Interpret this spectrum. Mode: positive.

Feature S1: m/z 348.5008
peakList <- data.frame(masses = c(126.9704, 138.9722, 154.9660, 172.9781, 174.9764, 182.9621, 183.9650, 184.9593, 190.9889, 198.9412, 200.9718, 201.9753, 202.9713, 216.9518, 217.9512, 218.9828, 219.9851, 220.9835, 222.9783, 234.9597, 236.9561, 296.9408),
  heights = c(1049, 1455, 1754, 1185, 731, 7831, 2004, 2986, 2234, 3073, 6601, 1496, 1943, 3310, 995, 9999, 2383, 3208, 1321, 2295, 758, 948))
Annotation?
Reads as inorganic or metal-containing ion. Estimated probability 0.80. Elutes at 0.2 min.

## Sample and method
Source given for the study: Marine Sediment
Acquired on: impact
This injection: extract: 50% methanol; method: C18 RP-UHPLC, positive mode, Bruker maXis Impact; material: marine reef sediment
Data set: SEED Sediment Samples Dec 2018
MassIVE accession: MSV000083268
